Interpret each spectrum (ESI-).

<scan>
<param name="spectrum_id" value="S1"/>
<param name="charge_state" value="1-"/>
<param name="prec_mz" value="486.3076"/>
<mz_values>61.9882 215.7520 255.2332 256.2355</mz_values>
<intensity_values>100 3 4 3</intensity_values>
<ann>"" "" "C16H31O2-" ""</ann>
</scan>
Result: Tentative composition C23H43F3NO6-. Another ion of the same compound would help confirm this. (p = 0.56). Observed at 412 s. CE 28.

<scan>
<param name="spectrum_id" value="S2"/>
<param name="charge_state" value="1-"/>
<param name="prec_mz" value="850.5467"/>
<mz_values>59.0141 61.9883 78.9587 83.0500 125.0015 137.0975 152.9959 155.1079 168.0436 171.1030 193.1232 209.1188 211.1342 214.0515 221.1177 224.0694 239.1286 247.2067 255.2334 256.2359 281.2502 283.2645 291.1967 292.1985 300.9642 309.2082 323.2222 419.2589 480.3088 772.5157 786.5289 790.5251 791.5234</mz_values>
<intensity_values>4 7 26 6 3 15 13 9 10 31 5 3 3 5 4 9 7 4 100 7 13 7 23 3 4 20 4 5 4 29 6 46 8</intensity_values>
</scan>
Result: Precursor loses C2H4O2 to 790.5251. Low-mass fragments fit 171.1030 C9H15O3-, 155.1079 C9H15O2-, 137.0975 C9H13O-. Observed at 412 s. CE 28.

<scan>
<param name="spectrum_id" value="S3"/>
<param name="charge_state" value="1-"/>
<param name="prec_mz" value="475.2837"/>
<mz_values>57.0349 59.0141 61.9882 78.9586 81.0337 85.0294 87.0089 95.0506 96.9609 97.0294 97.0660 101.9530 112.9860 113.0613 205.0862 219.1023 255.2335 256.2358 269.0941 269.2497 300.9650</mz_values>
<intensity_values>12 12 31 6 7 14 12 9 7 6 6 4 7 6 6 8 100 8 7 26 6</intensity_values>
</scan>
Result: Low-mass fragments fit 113.0613 C6H9O2-, 97.0660 C6H9O-, 97.0294 C5H5O2-, 95.0506 C6H7O-, 87.0089 C3H3O3-, 85.0294 C4H5O2-, 59.0141 C2H3O2-, 57.0349 C3H5O-. Observed at 413 s. CE 28.

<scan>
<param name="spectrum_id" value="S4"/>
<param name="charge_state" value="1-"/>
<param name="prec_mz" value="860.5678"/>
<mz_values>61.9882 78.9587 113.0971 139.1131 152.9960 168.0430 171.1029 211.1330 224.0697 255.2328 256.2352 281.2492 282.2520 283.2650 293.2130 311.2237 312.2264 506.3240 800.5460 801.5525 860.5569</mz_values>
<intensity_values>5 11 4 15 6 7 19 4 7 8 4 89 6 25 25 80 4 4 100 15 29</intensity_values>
<ann>"" "O3P-" "" "C9H15O-" "C3H6O5P-" "C4H11NO4P-" "C9H15O3-" "" "C7H15NO5P-" "C16H31O2-" "" "C18H33O2-" "" "C18H35O2-" "C18H29O3-" "C18H31O4-" "" "" "C43H79NO10P- (C2H4O2 lost)" "C43H80NO10P-•" "C45H83NO12P- precursor"</ann>
</scan>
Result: Probably PC 36:3;O2, C44H82NO10P, as [M+HCOO]-. (p = 0.78). Observed at 413 s. CE 28.

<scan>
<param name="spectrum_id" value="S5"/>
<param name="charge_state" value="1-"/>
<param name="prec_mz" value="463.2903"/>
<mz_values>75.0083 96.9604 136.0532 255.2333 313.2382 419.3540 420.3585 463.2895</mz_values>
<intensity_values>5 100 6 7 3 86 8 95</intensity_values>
<ann>"C2H3O3-" "HO4S-" "" "C16H31O2-" "" "" "" "C27H43O4S- precursor"</ann>
</scan>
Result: Tentative composition C27H43O4S-. (p = 0.50). Observed at 413 s. CE 28.
Candidates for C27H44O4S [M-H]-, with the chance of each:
- cholesta-5,7-dien-3beta-ol 3-sulfate, CC(C)CCCC(C)C1CCC2C3=CC=C4CC(OS(=O)(=O)O)CCC4(C)C3CCC21C, p=30%
- Vitamin D3 sulfoconjugate, C=C1CCC(OS(=O)(=O)O)CC1=CC=C1CCCC2(C)C1CCC2C(C)CCCC(C)C, p=7%
- something else, p=63%

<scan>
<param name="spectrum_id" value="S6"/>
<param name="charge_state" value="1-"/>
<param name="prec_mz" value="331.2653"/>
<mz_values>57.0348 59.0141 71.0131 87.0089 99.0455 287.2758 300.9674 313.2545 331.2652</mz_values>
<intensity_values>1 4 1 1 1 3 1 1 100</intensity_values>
<ann>"C3H5O-" "C2H3O2-" "C3H3O2-" "" "C5H7O2-" "C21H35- (CO2 lost)" "" "C22H33O- (H2O lost)" "C22H35O2- precursor"</ann>
</scan>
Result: Ion C22H35O2-, likely [M-H]- of C22H36O2; structure open. (p = 0.95). Observed at 414 s. CE 28.

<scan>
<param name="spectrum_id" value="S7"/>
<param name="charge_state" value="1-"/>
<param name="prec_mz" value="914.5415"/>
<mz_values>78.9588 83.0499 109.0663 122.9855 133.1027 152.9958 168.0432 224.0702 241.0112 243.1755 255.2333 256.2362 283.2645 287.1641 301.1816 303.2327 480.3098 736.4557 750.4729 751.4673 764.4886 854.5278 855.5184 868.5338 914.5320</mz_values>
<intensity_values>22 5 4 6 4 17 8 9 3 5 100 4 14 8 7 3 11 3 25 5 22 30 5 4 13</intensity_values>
<ann>"O3P-" "C5H7O-" "" "C2H4O4P-" "" "C3H6O5P-" "C4H11NO4P-" "C7H15NO5P-" "" "C17H23O-" "C16H31O2-" "" "C18H35O2-" "C11H28O6P-" "C19H25O3-" "" "C23H47NO7P-" "" "C41H69NO9P-" "" "C42H71NO9P-" "" "" "C46H79NO12P- (CH2O2 lost)" "C47H81NO14P- precursor"</ann>
</scan>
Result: Tentative composition C47H81NO14P-. (p = 0.78). Observed at 415 s. CE 28.

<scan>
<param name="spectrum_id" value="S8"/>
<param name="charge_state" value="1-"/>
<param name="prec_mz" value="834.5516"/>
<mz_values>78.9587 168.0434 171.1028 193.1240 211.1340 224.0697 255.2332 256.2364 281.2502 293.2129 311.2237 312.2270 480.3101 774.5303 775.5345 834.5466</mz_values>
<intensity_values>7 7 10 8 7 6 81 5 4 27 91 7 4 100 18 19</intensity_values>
<ann>"O3P-" "C4H11NO4P-" "C9H15O3-" "C12H17O2-" "C12H19O3-" "C7H15NO5P-" "C16H31O2-" "" "" "C18H29O3-" "C18H31O4-" "" "" "C41H77NO10P- (C2H4O2 lost)" "" "C43H81NO12P- precursor"</ann>
</scan>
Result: Probably PC 34:2;O2, C42H80NO10P, as [M+HCOO]-. (p = 0.90). Observed at 415 s. CE 28.

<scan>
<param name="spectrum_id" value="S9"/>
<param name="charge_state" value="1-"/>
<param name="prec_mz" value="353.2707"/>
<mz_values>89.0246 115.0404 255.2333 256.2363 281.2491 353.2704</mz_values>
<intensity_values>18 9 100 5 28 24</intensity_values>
<ann>"C3H5O3-" "C5H7O3-" "C16H31O2- (C5H6O2 lost)" "" "C18H33O2- (C3H4O2 lost)" "C21H37O4- precursor"</ann>
</scan>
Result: Tentative composition C21H37O4-. (p = 0.67). Observed at 417 s. CE 28.

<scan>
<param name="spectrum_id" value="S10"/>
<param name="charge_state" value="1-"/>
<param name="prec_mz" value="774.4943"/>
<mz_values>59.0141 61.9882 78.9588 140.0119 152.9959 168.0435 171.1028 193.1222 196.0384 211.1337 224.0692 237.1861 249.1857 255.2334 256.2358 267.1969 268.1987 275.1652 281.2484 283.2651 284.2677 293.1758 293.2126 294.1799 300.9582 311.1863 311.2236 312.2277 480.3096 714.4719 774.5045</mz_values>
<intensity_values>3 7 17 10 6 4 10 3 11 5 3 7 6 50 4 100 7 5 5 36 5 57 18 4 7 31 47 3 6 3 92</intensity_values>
<ann>"" "" "O3P-" "C2H7NO4P-" "C3H6O5P-" "" "C9H15O3-" "" "C5H11NO5P-" "C12H19O3-" "" "C15H25O2-" "C16H25O2-" "C16H31O2-" "" "C16H27O3-" "" "C17H23O3-" "C18H33O2-" "C18H35O2-" "" "C17H25O4-" "C18H29O3-" "" "" "C17H27O5-" "C18H31O4-" "" "C23H47NO7P-" "" ""</ann>
</scan>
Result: Tentative composition C40H73NO11P-. Observed at 417 s. CE 28.

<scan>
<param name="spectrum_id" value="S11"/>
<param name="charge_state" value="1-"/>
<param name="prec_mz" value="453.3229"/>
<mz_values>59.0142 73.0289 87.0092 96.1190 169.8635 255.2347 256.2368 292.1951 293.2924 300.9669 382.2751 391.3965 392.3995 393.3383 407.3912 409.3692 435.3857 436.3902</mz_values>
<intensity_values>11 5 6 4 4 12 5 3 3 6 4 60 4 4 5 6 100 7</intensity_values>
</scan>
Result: Low-mass fragments fit 87.0092 C3H3O3-, 59.0142 C2H3O2-. The spectrum may be mixed. Observed at 418 s. CE 28.

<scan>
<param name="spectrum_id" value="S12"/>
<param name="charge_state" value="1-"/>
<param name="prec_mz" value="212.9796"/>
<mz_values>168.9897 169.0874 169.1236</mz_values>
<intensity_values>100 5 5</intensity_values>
<ann>"C3F7- (CO2 lost)" "" ""</ann>
</scan>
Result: [M-H]- of C4HF7O2; probably PFBA, O=C(O)C(F)(F)C(F)(F)C(F)(F)F or a near isomer. (p = 0.85). Observed at 419 s. CE 28.
Candidates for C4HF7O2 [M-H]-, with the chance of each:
- PFBA, O=C(O)C(F)(F)C(F)(F)C(F)(F)F, p=49%
- something else, p=51%

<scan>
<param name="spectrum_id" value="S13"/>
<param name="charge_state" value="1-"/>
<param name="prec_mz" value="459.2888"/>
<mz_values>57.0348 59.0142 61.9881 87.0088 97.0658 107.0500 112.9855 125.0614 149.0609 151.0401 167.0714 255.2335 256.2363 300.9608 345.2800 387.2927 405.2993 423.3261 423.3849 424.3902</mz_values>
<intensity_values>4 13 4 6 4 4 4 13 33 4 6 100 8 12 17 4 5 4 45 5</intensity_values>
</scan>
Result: Low-mass fragments fit 125.0614 C7H9O2-, 87.0088 C3H3O3-, 59.0142 C2H3O2-. Observed at 419 s. CE 28.

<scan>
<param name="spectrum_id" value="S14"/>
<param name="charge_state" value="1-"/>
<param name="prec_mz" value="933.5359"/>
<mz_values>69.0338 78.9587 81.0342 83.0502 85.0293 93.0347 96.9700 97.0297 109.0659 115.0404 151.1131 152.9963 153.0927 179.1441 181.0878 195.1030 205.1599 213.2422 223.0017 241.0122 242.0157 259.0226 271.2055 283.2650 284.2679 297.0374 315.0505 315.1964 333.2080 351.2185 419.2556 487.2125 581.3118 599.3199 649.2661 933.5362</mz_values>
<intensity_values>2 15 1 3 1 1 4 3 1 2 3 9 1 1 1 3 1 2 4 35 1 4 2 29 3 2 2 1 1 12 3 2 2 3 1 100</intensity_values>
<ann>"C4H5O-" "O3P-" "" "C5H7O-" "" "" "H2O4P-" "C5H5O2-" "" "C5H7O3-" "C10H15O-" "C3H6O5P-" "" "" "" "C11H15O3-" "" "" "C6H8O7P-" "C6H10O8P-" "" "C6H12O9P-" "" "C18H35O2-" "" "C9H14O9P-" "C16H11O7-" "" "" "C20H31O5-" "" "" "C27H50O11P-" "C27H52O12P-" "" "C47H82O16P- precursor"</ann>
</scan>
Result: Probably PI 38:4;O3, C47H83O16P, as [M-H]-. (p = 0.83). Observed at 420 s. CE 28.

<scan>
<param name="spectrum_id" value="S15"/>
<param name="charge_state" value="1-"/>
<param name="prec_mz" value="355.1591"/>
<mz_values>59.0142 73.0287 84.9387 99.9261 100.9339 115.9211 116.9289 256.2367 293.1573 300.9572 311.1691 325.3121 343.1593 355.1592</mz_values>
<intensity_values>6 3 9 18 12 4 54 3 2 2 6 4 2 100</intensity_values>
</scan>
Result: Precursor loses CO2 to 311.1691. Low-mass fragments fit 59.0142 C2H3O2-. Observed at 420 s. CE 28.

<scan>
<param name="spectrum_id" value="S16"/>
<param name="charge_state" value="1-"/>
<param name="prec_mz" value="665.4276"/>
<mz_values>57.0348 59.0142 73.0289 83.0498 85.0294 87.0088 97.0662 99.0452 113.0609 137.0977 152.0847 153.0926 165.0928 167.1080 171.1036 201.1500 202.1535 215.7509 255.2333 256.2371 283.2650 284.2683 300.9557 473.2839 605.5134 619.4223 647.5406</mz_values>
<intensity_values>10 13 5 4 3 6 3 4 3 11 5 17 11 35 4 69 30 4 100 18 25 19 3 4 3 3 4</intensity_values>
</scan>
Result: Candidate ion formulas, none certain: C37H61O10-, score 0.90. Under C37H61O10-: fragments: 283.2650 C18H35O2-, 255.2333 C16H31O2-, 201.1500 C11H21O3-, 171.1036 C9H15O3-, 167.1080 C10H15O2-, 165.0928 C10H13O2-, 153.0926 C9H13O2-, 137.0977 C9H13O-, 99.0452 C5H7O2-, 87.0088 C3H3O3-, 83.0498 C5H7O-, 73.0289 C3H5O2-, 59.0142 C2H3O2-, 57.0348 C3H5O-. Observed at 420 s. CE 28.

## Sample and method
Organism or sample type: Mus musculus
MS platform: Thermo Q Exactive HF hybrid Orbitrap
Sample: medium: standard chow diet; material: liver
Study: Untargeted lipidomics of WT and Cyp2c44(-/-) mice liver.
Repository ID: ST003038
